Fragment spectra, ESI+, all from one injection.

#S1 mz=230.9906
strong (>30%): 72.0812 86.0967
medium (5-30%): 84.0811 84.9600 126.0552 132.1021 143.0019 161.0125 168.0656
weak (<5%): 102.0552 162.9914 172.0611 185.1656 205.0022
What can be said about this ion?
No annotation. RT 5.2 min.

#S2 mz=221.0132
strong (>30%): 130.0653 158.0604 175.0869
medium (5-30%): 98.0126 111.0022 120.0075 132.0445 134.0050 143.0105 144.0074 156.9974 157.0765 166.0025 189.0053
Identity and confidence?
Precursor loses CH2O2 + H2O to 156.9974. RT 5.0 min.

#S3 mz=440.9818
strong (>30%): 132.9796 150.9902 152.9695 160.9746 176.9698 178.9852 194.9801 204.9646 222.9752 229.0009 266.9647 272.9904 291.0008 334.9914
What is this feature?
Likely inorganic or metal-containing ion. Confidence 0.80. RT 5.0 min.

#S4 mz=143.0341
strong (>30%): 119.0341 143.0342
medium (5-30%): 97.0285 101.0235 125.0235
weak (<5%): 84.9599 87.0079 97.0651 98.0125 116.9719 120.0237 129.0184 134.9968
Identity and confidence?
The ion is C6H7O4+. RT 5.2 min.

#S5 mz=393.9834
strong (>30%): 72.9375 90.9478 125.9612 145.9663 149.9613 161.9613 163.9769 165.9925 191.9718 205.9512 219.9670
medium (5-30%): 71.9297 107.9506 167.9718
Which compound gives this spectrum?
Likely inorganic or metal-containing ion. Confidence 0.80. RT 5.3 min.

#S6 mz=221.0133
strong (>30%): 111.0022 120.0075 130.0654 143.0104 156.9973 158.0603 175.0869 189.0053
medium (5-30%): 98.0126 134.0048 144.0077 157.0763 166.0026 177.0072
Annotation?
Precursor loses CH2O2 + H2O to 156.9973. RT 5.4 min.

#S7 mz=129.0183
strong (>30%): 87.0079 [C3H3O3+ loss of C2H2O] 129.0184 [C5H5O4+ (precursor)]
medium (5-30%): 83.0492 84.0447
weak (<5%): 83.0129 [C4H3O2+ loss of CH2O2] 83.0688 84.0811 87.9408 105.0182 111.0438
What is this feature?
Best ion formula, uncertain: C5H5O4+. Confidence 0.83. RT 5.4 min.
Candidates for C5H4O4 [M+H]+, with the chance of each: 2-methylidene-1,3-dioxane-4,6-dione, C=C1OC(=O)CC(=O)O1, p=0.11 | 1,4-dioxepine-5,7-dione, O=C1CC(=O)OC=CO1, p=0.08 | 1,5-dioxaspiro[3.3]heptane-2,6-dione, O=C1CC2(CC(=O)O2)O1, p=0.05 | O=C1C=C(O)OC(=O)C1 (in silico), p=0.05 | 4,5-dihydroxypyran-2-one, O=c1cc(O)c(O)co1, p=0.05 | other, p=0.66

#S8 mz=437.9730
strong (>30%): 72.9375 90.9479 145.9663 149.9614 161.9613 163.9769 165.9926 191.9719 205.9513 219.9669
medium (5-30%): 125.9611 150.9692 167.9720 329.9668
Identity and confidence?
Likely inorganic or metal-containing ion. Confidence 0.80. RT 5.1 min.

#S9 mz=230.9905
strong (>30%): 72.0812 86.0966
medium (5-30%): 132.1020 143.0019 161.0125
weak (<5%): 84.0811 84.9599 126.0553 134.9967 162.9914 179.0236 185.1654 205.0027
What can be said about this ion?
No confident match or formula. RT 5.3 min.

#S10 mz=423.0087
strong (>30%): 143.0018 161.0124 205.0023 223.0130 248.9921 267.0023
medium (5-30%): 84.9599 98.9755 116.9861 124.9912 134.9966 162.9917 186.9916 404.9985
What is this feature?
Likely metal adduct ion. Confidence 0.62. RT 5.1 min.

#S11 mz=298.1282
strong (>30%): 120.0809 [C8H10N+] 132.0810 [C9H10N+] 166.0728 234.1128 [C13H16NO3+ loss of CH2O2 + H2O] 262.1075 [C14H16NO4+ loss of 2 H2O] 280.1180 [C14H18NO5+ loss of H2O]
medium (5-30%): 91.0543 [C7H7+] 130.0654 [C9H8N+] 131.0581 144.0810 [C10H10N+] 152.0569 156.0812 [C11H10N+] 198.0919 [C13H12NO+] 252.1233 [C13H18NO4+ loss of CH2O2]
Best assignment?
Likely formula C14H19NO6 ([M+H]+, ion C14H20NO6+). Confidence 0.96. RT 5.1 min.
Candidates for C14H19NO6 [M+H]+, with the chance of each: O=C(O)C(Cc1ccccc1)NCC(=O)C(O)C(O)CO, p=0.17 | O=C(O)C(Cc1ccccc1)NCC1(O)OCC(O)C1O, p=0.14 | other, p=0.69

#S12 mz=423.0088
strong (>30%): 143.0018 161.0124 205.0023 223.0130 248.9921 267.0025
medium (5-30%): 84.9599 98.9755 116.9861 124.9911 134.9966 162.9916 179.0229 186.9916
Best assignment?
Likely metal adduct ion. Confidence 0.62. RT 5.3 min.

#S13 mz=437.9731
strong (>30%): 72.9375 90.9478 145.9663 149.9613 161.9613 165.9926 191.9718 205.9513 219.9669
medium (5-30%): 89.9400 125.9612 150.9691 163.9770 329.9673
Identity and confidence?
Likely inorganic or metal-containing ion. Confidence 0.80. RT 5.3 min.

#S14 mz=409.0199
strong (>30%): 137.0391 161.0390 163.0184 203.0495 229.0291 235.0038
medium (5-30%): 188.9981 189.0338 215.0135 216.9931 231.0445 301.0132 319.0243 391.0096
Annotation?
Likely metal adduct ion. Confidence 0.76. RT 5.1 min.

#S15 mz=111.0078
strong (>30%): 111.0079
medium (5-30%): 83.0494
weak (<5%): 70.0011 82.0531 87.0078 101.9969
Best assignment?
The ion is C5H3O3+. Possibly formed in the source. RT 5.3 min.

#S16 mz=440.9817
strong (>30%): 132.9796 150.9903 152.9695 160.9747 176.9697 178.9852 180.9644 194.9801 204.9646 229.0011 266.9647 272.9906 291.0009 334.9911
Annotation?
Likely inorganic or metal-containing ion. Confidence 0.80. RT 5.3 min.

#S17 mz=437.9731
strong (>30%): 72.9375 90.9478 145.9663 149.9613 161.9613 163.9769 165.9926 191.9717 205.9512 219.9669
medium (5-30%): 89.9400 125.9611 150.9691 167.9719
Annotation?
Likely inorganic or metal-containing ion. Confidence 0.80. RT 5.4 min.

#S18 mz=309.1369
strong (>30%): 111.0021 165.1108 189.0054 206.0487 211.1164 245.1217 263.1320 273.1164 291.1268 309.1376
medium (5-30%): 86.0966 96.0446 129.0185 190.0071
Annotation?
Best ion formula, uncertain: C12H22NO8+. What was isolated is the M+1 isotope of that ion. RT 5.2 min.

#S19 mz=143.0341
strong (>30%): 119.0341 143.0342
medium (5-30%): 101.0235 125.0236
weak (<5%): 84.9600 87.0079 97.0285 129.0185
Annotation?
The ion is C6H7O4+. RT 5.4 min.

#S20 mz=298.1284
strong (>30%): 120.0810 [C8H10N+] 166.0728 234.1129 [C13H16NO3+ loss of CH2O2 + H2O] 262.1076 [C14H16NO4+ loss of 2 H2O] 280.1180 [C14H18NO5+ loss of H2O]
medium (5-30%): 91.0544 [C7H7+] 130.0653 [C9H8N+] 131.0582 132.0810 [C9H10N+] 152.0569 156.0811 [C11H10N+] 198.0918 [C13H12NO+] 216.1025 [C13H14NO2+ loss of CH6O4] 252.1232 [C13H18NO4+ loss of CH2O2]
Which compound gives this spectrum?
Likely formula C14H19NO6 ([M+H]+, ion C14H20NO6+). Confidence 0.96. RT 5.2 min.
Candidates for C14H19NO6 [M+H]+, with the chance of each: O=C(O)C(Cc1ccccc1)NCC(=O)C(O)C(O)CO, p=0.17 | O=C(O)C(Cc1ccccc1)NCC1(O)OCC(O)C1O, p=0.14 | other, p=0.69

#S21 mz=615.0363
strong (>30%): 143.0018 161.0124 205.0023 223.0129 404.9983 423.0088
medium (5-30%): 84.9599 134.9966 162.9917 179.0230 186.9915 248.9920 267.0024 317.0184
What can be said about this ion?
Tentative formulas, best first: C21H21NaO18P+ 0.14. RT 5.2 min.

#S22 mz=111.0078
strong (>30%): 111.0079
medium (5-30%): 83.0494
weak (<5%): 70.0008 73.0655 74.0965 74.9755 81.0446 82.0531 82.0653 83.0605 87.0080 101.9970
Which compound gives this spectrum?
The ion is C5H3O3+. Possibly formed in the source. RT 5.4 min.

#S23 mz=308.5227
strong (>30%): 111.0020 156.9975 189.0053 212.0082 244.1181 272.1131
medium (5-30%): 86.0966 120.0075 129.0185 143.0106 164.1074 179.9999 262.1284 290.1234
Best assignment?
Fragments with one fitting formula: 86.0966 C5H12N+. Commonly read as 86.0966 (leucine or isoleucine immonium), though other structures fit. RT 5.3 min.

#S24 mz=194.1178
strong (>30%): 135.0442 [C8H7O2+ loss of C3H9N] 194.1178 [C11H16NO2+ (precursor)]
medium (5-30%): 107.0492 [C7H7O+ loss of C4H9NO] 129.0184 130.0218 140.0062 158.0168
weak (<5%): 70.0008 112.0112
Annotation?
The ion is C11H16NO2+. This scan alone may not settle the call. Confidence 0.98. RT 5.0 min.

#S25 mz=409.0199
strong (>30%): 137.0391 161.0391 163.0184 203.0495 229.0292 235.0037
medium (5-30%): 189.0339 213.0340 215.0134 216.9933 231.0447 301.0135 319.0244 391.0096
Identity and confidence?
Likely metal adduct ion. Confidence 0.76. RT 5.3 min.

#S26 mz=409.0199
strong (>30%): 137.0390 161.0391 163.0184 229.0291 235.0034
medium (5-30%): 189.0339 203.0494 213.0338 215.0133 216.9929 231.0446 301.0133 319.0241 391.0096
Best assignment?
Likely metal adduct ion. Confidence 0.76. RT 5.4 min.

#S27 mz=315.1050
strong (>30%): 203.0529 [C6H12NaO6+] 315.1052 [C12H20NaO8+ (precursor)]
medium (5-30%): 84.0447 111.0019 130.0501 141.0123 150.0181 196.0132 198.0109 219.0162
weak (<5%): 153.0127 156.9975 [C2H5O8+] 166.0031 187.0077
Annotation?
Best ion formula, uncertain: C12H20NaO8+. This ion alone may not settle the call. Confidence 0.51. RT 5.2 min.

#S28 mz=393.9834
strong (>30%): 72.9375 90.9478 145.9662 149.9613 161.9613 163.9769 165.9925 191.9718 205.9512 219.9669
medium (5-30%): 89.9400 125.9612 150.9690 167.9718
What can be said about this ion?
Likely inorganic or metal-containing ion. Confidence 0.80. RT 5.4 min.

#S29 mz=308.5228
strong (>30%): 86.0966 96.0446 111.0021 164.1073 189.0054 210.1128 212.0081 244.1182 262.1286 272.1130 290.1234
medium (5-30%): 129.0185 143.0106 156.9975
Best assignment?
Fragments with one fitting formula: 96.0446 C5H6NO+, 86.0966 C5H12N+. Commonly read as 86.0966 (leucine or isoleucine immonium), though other structures fit. RT 5.0 min.

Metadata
Organism listed for the study: Solanum lycopersicum
Mass spectrometer: Q Exactive
Preparation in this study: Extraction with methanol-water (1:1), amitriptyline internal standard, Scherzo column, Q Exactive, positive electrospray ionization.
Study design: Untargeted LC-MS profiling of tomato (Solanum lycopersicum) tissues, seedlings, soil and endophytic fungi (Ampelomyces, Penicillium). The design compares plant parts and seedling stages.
Sample: method: Scherzo column, positive ESI, Q Exactive; extract: methanol-water (1:1)
Dataset: Tomato Endophyte Positive Mode
